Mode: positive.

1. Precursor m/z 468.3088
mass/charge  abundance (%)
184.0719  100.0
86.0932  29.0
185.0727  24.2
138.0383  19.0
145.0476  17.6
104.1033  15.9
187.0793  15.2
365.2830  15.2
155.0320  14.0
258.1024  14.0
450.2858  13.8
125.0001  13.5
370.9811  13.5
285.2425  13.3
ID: The ion is C22H47NO7P+. Eluted at 369 s.

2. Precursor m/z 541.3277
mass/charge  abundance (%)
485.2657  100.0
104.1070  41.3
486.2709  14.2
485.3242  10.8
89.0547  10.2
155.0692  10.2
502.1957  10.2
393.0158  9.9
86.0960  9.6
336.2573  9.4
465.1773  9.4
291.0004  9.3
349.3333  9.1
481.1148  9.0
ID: Precursor loses C4H8 to 485.2657. Low-mass fragments fit 104.1070 C5H14NO+, 86.0960 C5H12N+. Commonly read as 104.1070 (choline), though other structures fit. No formula scored well. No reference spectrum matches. Eluted at 417 s.

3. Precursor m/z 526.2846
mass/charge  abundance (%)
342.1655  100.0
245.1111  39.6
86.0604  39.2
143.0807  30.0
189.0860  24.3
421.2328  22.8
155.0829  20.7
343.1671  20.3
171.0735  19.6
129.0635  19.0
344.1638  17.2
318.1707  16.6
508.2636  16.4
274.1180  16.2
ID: Low-mass fragments fit 86.0604 C4H8NO+. No formula scored well. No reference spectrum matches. Eluted at 177 s.

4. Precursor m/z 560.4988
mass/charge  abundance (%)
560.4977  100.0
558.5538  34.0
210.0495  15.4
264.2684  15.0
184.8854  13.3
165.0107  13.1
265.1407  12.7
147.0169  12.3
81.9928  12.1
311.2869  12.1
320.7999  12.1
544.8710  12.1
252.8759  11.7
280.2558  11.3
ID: The ion is C34H67NNaO3+. This ion alone may not settle the call. Eluted at 771 s.

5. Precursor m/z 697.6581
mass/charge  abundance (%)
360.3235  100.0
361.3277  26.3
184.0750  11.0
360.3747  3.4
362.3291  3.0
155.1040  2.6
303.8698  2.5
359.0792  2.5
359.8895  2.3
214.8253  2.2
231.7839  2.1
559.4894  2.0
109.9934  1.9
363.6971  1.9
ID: Best ion formula, uncertain: C44H86N2NaO2+. This ion alone may not settle the call. Eluted at 596 s.

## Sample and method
Source given for the study: Homo sapiens
Acquired on: maXis
Study design: Cultured microbial communities from cystic fibrosis sputum were grown in tubes and sectioned along an oxygen gradient. Tubes were treated with antibiotics (tobramycin) or left untreated, and sections were profiled by LC-MS.
Preparation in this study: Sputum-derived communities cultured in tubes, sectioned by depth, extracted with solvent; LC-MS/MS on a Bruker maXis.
Material: sputum culture section
Study: 3D WinCF Tubes
Tags: cystic fibrosis
Repository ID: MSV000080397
